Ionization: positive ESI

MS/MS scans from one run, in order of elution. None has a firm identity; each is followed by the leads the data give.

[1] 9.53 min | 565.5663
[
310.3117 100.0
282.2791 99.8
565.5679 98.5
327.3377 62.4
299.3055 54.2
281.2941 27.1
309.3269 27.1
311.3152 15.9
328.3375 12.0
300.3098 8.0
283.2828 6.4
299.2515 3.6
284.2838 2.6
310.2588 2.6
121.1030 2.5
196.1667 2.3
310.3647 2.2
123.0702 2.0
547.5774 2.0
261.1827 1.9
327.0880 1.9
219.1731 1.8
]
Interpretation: Likely N-[2-(hexadecanoylamino)ethyl]octadecanamide, CCCCCCCCCCCCCCCCCC(=O)NCCNC(=O)CCCCCCCCCCCCCCC or a close isomer (C36H72N2O2, [M+H]+).
Peak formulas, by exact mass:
565.5679 precursor
327.3377 C20H43N2O+
310.3117 C20H40NO+
309.3269 C20H41N2+
299.3055 C18H39N2O+
282.2791 C18H36NO+
281.2941 C18H37N2+
Possible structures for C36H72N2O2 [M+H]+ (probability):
N-[2-(hexadecanoylamino)ethyl]octadecanamide, CCCCCCCCCCCCCCCCCC(=O)NCCNC(=O)CCCCCCCCCCCCCCC (0.72)
not listed (0.28)

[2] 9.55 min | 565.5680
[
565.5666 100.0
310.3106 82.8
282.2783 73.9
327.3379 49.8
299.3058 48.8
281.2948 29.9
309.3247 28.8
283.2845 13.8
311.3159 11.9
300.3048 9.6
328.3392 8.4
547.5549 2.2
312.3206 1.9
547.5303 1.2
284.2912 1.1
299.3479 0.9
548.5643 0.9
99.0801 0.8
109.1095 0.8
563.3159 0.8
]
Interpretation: Likely N-[2-(hexadecanoylamino)ethyl]octadecanamide, CCCCCCCCCCCCCCCCCC(=O)NCCNC(=O)CCCCCCCCCCCCCCC or a close isomer (C36H72N2O2, [M+H]+). Likely class: Fatty Acyls.
Peak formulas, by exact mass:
565.5666 precursor
327.3379 C20H43N2O+
310.3106 C20H40NO+
309.3247 C20H41N2+
299.3058 C18H39N2O+
282.2783 C18H36NO+
281.2948 C18H37N2+
Possible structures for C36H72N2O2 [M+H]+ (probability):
N-[2-(hexadecanoylamino)ethyl]octadecanamide, CCCCCCCCCCCCCCCCCC(=O)NCCNC(=O)CCCCCCCCCCCCCCC (0.73)
not listed (0.27)

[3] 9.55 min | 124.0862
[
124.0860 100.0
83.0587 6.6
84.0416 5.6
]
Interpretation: Ion formula C6H10N3+; adduct and structure open. This scan alone may not settle the call.

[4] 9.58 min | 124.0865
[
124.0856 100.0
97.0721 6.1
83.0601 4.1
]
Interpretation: Ion formula C6H10N3+; adduct and structure open. This scan alone may not settle the call.

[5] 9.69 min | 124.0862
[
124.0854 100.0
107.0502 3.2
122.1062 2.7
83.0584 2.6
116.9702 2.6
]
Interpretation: Ion formula C6H10N3+; adduct and structure open. This scan alone may not settle the call.

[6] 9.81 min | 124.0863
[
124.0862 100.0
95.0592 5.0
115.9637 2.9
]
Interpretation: Ion C6H10N3+, likely [M+H]+ of C6H9N3; structure open. This scan alone may not settle the call.
Peak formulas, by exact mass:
124.0862 precursor
95.0592 C5H7N2+
Possible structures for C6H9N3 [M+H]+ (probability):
1,2,3,7-tetrahydropyrazolo[1,5-c]pyrimidine, C1=NCN2NCCC2=C1 (0.11)
N-(6-methyl-4,5-dihydropyridazin-3-yl)methanimine, C=NC1=NN=C(C)CC1 (0.04)
2,4-dimethylidene-1H-pyrimidin-6-amine, C=C1C=C(N)NC(=C)N1 (0.03)
not listed (0.82)

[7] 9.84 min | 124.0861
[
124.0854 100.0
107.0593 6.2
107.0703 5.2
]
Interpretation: Ion C6H10N3+, likely [M+H]+ of C6H9N3; structure open. Likely class: Diazines. This scan alone may not settle the call.
Peak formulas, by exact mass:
124.0854 precursor
107.0593 C6H7N2+
Possible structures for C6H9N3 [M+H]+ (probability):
2-amino-4,6-dimethylpyrimidine, Cc1cc(C)nc(N)n1 (0.40)
2,5-dimethylpyrimidin-4-amine, Cc1ncc(C)c(N)n1 (0.03)
not listed (0.57)

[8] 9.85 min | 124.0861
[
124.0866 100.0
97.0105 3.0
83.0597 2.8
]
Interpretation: Ion formula C6H10N3+; adduct and structure open. This scan alone may not settle the call.

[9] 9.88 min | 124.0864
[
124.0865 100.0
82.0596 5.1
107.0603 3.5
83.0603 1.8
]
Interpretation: Ion formula C6H10N3+; adduct and structure open.
Peak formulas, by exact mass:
124.0865 precursor
107.0603 C6H7N2+

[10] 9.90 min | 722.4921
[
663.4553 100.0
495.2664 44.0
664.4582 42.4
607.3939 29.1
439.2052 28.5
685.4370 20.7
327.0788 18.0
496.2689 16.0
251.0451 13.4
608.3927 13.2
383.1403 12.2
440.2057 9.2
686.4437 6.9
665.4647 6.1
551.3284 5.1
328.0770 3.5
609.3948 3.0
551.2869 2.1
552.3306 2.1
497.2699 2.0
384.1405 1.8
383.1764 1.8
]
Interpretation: Tentative composition C44H69NO5P+.
Peak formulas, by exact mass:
665.4647 C42H66O4P+
663.4553 C42H64O4P+
551.3284 C34H48O4P+
495.2664 C30H40O4P+
439.2052 C26H32O4P+
251.0451 C12H12O4P+

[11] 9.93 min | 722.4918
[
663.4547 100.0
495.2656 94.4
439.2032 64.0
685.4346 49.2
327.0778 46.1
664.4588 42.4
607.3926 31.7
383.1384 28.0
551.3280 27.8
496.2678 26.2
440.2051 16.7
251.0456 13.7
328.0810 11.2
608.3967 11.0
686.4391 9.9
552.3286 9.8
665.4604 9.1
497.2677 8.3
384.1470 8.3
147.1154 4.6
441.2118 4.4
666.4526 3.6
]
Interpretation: Tentative composition C44H69NO5P+.
Peak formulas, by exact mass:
663.4547 C42H64O4P+
551.3280 C34H48O4P+
495.2656 C30H40O4P+
439.2032 C26H32O4P+
383.1384 C22H24O4P+
251.0456 C12H12O4P+
147.1154 C11H15+

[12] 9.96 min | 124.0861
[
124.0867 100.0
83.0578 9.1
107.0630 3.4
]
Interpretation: Tentative composition C6H10N3+. This scan alone may not settle the call.

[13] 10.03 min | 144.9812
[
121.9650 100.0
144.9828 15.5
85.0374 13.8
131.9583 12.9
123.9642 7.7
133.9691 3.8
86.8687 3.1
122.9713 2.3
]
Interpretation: Reads as inorganic or metal-containing ion.
